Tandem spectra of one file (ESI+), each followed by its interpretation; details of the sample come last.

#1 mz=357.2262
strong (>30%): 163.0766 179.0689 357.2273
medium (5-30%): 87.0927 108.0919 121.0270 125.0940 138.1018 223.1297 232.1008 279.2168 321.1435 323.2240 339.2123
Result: Low-mass fragments fit 87.0927 C4H11N2+. RT 5.4 min.

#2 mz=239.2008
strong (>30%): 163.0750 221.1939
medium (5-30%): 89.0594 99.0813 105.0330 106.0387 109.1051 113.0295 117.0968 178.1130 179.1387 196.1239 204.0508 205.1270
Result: Best ion formula, uncertain: C15H27O2+. Much of the strong signal is not assigned to this ion. RT 5.7 min.

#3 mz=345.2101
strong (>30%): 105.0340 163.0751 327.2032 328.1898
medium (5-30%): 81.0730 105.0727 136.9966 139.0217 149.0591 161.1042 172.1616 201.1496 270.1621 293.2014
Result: Best ion formula, uncertain: C21H29O4+. A better scan would help confirm this. Much of the strong signal is not assigned to this ion. RT 6.0 min.

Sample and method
Species: Homo sapiens
MS platform: maXis (Bruker Daltonics maXis series)
Preparation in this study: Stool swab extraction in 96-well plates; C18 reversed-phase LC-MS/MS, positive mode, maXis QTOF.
Run details: material: human stool
Dataset: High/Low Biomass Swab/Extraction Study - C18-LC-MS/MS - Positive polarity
